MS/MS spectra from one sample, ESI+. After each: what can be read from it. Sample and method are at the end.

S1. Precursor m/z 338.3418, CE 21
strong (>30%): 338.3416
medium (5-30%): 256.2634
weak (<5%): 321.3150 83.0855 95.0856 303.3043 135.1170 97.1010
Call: C22H44NO+; most likely C22H43NO as [M+H]+. No structure assigned. Retention 11.6 min.
Candidates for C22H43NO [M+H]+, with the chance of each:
- N-cyclohexylhexadecanamide, CCCCCCCCCCCCCCCC(=O)NC1CCCCC1: 11%
- something else: 89%
Peaks:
- 83.0855 C6H11+
- 95.0856 C7H11+
- 97.1010 C7H13+
- 135.1170 C10H15+
- 256.2634 C16H34NO+ loss of C6H10
- 303.3043 C22H39+ loss of H2O + NH3
- 321.3150 C22H41O+ loss of NH3
- 338.3416 precursor

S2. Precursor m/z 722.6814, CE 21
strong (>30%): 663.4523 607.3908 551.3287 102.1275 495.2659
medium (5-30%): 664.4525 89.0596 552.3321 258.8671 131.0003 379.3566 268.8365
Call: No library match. No formula scored well. The spectrum may be mixed. Retention 11.6 min.

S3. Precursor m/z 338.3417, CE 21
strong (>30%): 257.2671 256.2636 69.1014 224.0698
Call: Composition C22H44NO+; not identified further. This scan alone may not settle the call. Some main peaks are unassigned, so the spectrum may be mixed. Retention 11.6 min.

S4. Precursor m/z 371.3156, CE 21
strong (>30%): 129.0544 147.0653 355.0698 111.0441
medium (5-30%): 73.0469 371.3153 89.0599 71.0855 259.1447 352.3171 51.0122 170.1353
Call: [M+H]+ of C22H42O4, probably Di(2-ethylhexyl) adipate, CCCCC(CC)COC(=O)CCCCC(=O)OCC(CC)CCCC. Likely class: Fatty Acyls. Retention 11.6 min.
Candidates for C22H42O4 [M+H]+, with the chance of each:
- Di(2-ethylhexyl) adipate, CCCCC(CC)COC(=O)CCCCC(=O)OCC(CC)CCCC: 86%
- Dioctyl adipate, CCCCCCCCOC(=O)CCCCC(=O)OCCCCCCCC: 3%
- something else: 11%
Peaks:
- 71.0855 C5H11+
- 111.0441 C6H7O2+
- 129.0544 C6H9O3+
- 147.0653 C6H11O4+
- 371.3153 precursor

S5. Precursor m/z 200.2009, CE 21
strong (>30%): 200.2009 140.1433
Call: C12H26NO+; most likely C12H25NO as [M+H]+. No structure assigned. Retention 11.6 min.
Peaks:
- 140.1433 C9H18N+ loss of C3H8O
- 200.2009 precursor

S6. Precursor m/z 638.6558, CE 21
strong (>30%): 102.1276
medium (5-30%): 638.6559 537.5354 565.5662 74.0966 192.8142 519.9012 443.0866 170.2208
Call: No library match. Ranked ion formulas (unconfirmed): C40H84N3O2+ (68% of fragment height). Retention 11.6 min.

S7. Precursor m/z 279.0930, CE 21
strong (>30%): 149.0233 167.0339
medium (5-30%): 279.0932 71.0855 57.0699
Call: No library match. No formula scored well. The spectrum may be mixed. Retention 11.6 min.

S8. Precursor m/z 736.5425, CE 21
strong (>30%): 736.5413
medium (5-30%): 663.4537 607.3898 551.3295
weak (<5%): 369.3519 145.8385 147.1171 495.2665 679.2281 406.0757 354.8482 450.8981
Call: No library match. Ranked ion formulas (unconfirmed): C46H75NO4P+ (65% of fragment height). Retention 11.7 min.

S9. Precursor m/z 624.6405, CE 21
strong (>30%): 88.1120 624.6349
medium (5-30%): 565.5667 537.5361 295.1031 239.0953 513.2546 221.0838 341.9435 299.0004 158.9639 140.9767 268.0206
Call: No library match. Ranked ion formulas (unconfirmed): C39H82N3O2+ (48% of fragment height). Neutral losses: C3H9N to 565.5667. Retention 11.7 min.

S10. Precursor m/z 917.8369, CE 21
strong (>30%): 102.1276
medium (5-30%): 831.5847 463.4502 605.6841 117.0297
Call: Tentative composition C58H110NO6+. The selected precursor is its M+1 isotope peak. Retention 11.7 min.

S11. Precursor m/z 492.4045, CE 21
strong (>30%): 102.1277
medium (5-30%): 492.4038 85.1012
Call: Tentative composition C30H54NO4+. Retention 11.7 min.
Peaks:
- 85.1012 C6H13+
- 102.1277 C6H16N+
- 492.4038 precursor

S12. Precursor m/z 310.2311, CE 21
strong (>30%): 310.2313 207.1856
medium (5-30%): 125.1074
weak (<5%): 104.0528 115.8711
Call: Tentative composition C17H32N3S+. Retention 11.7 min.
Candidates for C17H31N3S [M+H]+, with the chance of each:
- N,N'-dicyclohexylthiomorpholine-4-carboximidamide, C1CCC(N=C(NC2CCCCC2)N2CCSCC2)CC1: 46%
- something else: 54%
Peaks:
- 104.0528 C4H10NS+
- 125.1074 C7H13N2+
- 207.1856 C13H23N2+
- 310.2313 precursor

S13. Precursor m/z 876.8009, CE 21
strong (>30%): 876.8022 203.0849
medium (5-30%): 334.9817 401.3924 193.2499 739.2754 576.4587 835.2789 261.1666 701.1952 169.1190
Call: Composition C55H106NO6+; not identified further. This scan alone may not settle the call. Retention 11.7 min.

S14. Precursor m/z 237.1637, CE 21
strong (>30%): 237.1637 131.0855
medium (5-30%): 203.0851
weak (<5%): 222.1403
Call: Tentative composition C18H21+. Retention 11.7 min.
Peaks:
- 131.0855 C10H11+
- 237.1637 precursor

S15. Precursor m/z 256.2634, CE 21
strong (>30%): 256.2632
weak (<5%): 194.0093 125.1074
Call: Composition C16H34NO+; not identified further. May be an in-source fragment. Retention 11.7 min.

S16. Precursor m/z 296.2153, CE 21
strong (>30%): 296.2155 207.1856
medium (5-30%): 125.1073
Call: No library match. Ranked ion formulas (unconfirmed): C16H30N3S+ (83% of fragment height). If C16H30N3S+: assigned ions: 207.1856 C13H23N2+, 125.1073 C7H13N2+. Retention 11.7 min.

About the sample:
Species: Homo sapiens; human cytomegalovirus
Mass spectrometer: Thermo Orbitrap Exploris 240
Study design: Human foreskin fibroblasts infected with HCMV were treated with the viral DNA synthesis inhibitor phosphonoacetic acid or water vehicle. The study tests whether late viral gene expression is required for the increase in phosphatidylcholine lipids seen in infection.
Sample metadata: strain: primary human foreskin fibroblasts (HFF); method: positive mode, reversed phase C18; material: cultured primary fibroblast cells; time: 72 hours post infection; treatment: HCMV infection with vehicle (water)
Dataset: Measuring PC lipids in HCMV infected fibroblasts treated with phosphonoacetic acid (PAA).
